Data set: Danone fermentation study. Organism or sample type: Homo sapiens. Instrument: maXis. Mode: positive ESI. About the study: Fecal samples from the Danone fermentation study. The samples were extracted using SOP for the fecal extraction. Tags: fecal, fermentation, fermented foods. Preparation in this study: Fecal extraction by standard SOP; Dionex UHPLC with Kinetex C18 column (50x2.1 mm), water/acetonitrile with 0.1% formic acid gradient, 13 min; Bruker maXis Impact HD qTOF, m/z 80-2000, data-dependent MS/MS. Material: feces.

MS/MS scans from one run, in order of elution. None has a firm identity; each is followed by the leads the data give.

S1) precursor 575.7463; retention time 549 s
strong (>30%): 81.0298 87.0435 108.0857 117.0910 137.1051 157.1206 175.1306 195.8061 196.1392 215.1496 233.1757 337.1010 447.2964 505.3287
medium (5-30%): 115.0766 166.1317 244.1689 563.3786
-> Low-mass fragments fit 117.0910 C6H13O2+, 87.0435 C4H7O2+. No confident formula. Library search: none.

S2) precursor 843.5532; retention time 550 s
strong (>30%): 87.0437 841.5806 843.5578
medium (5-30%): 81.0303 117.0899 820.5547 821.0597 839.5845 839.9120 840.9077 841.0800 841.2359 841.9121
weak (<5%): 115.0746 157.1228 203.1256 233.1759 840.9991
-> Low-mass fragments fit 157.1228 C9H17O2+, 87.0437 C4H7O2+. No confident formula. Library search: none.

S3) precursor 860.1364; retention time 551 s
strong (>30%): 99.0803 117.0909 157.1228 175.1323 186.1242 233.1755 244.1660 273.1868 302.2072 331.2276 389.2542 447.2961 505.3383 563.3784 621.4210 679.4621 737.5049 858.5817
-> Low-mass fragments fit 157.1228 C9H17O2+. No confident formula. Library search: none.

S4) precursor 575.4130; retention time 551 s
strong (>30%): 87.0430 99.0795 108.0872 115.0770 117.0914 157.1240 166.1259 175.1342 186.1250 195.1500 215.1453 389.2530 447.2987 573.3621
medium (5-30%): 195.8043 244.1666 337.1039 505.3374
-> Low-mass fragments fit 117.0914 C6H13O2+, 87.0430 C4H7O2+. No confident formula. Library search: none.

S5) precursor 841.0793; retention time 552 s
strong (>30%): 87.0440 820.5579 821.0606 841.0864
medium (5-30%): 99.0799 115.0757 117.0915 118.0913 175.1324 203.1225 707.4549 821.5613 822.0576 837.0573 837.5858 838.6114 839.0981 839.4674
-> Low-mass fragments fit 117.0915 C6H13O2+, 115.0757 C6H11O2+, 87.0440 C4H7O2+. No confident formula. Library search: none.

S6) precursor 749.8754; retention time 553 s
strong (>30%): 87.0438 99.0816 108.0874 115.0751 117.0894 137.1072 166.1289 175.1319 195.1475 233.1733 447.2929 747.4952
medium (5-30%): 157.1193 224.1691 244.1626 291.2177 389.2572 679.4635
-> Low-mass fragments fit 137.1072 C8H13N2+, 87.0438 C4H7O2+. No confident formula. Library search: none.

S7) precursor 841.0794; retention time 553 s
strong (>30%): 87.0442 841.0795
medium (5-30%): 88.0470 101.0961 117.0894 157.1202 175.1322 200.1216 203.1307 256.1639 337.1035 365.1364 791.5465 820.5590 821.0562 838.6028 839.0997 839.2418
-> Low-mass fragments fit 101.0961 C6H13O+, 87.0442 C4H7O2+. No confident formula. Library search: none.

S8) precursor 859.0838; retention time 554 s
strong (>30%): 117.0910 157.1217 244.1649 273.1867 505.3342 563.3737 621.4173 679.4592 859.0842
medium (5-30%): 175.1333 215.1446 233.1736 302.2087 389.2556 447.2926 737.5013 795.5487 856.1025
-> Low-mass fragments fit 117.0910 C6H13O2+. No confident formula. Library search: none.

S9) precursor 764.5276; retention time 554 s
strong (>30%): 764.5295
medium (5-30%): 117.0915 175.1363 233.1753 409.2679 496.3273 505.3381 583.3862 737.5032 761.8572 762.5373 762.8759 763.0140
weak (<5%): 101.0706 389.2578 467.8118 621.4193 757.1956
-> Low-mass fragments fit 117.0915 C6H13O2+, 101.0706 C4H9N2O+. No confident formula. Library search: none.

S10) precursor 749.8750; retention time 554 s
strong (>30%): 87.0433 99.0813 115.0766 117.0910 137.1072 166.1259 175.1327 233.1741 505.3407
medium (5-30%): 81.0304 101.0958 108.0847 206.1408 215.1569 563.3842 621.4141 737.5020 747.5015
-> Low-mass fragments fit 137.1072 C8H13N2+, 117.0910 C6H13O2+, 87.0433 C4H7O2+. No confident formula. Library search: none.

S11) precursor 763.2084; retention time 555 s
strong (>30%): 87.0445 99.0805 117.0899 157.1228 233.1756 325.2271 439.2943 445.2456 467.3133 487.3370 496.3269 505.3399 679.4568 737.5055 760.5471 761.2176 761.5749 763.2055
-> Ion formula probably C33H40NaO19+. A better scan would help confirm this.

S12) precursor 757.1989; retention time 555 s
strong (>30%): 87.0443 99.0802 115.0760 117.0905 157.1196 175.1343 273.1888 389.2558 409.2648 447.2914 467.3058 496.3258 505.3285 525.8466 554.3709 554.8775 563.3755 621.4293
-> Low-mass fragments fit 115.0760 C6H11O2+, 87.0443 C4H7O2+. No confident formula. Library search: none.

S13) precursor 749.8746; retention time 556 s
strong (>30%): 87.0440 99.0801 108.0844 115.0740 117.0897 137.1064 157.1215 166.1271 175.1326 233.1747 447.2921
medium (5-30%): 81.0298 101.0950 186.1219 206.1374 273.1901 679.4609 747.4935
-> Low-mass fragments fit 137.1064 C8H13N2+, 87.0440 C4H7O2+. No confident formula. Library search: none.

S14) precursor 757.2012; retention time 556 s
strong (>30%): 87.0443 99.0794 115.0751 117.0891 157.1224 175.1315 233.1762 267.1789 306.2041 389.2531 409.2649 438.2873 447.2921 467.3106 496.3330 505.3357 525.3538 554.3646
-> Low-mass fragments fit 157.1224 C9H17O2+, 87.0443 C4H7O2+. No confident formula. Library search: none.

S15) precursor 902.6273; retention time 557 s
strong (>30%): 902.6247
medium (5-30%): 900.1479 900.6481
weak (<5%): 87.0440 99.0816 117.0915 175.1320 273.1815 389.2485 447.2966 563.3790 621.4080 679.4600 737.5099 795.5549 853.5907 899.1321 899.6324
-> Low-mass fragments fit 117.0915 C6H13O2+, 87.0440 C4H7O2+. No confident formula. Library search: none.

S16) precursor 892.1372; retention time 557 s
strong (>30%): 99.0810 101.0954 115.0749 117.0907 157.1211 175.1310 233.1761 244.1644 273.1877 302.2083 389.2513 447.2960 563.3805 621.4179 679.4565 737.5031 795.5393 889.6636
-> Low-mass fragments fit 99.0810 C6H11O+. No confident formula. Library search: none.

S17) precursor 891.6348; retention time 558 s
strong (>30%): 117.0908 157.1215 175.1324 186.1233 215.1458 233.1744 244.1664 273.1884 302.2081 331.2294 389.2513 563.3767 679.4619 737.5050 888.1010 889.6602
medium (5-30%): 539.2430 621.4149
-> No confident formula. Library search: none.

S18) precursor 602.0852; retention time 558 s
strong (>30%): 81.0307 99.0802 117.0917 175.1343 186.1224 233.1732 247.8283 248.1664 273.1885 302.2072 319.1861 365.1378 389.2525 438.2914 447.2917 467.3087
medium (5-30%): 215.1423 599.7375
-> Low-mass fragments fit 117.0917 C6H13O2+. No confident formula. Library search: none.

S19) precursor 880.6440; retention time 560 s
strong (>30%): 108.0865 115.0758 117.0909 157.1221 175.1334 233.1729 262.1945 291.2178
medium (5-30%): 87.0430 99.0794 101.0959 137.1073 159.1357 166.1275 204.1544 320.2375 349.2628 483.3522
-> Low-mass fragments fit 137.1073 C8H13N2+, 115.0758 C6H11O2+, 87.0430 C4H7O2+. No confident formula. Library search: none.

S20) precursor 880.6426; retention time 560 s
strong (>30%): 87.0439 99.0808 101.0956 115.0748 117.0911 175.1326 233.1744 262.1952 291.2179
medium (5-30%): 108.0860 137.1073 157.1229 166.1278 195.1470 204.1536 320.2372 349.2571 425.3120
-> Low-mass fragments fit 157.1229 C9H17O2+, 137.1073 C8H13N2+, 117.0911 C6H13O2+, 99.0808 C6H11O+, 87.0439 C4H7O2+. No confident formula. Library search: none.

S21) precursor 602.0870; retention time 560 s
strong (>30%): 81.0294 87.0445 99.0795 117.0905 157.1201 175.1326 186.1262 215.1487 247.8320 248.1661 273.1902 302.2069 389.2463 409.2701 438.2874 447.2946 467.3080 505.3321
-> Low-mass fragments fit 87.0445 C4H7O2+. No confident formula. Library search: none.

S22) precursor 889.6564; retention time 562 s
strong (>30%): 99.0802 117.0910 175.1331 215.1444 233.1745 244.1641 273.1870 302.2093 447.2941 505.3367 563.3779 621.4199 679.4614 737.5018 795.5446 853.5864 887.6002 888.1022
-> Low-mass fragments fit 117.0910 C6H13O2+. No confident formula. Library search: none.

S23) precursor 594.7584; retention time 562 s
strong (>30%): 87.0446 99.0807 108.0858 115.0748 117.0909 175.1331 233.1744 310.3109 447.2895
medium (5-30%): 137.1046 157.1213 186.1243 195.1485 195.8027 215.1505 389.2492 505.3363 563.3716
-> Low-mass fragments fit 99.0807 C6H11O+, 87.0446 C4H7O2+. No confident formula. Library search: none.

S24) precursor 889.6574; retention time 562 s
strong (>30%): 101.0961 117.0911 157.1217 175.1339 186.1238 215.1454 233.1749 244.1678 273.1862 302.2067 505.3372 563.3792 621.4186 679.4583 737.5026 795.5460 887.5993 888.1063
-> Low-mass fragments fit 117.0911 C6H13O2+, 101.0961 C6H13O+. No confident formula. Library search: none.

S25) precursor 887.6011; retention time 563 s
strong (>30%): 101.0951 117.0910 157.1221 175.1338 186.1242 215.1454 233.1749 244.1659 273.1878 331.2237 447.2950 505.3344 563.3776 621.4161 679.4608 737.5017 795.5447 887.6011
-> Low-mass fragments fit 117.0910 C6H13O2+. No confident formula. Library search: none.
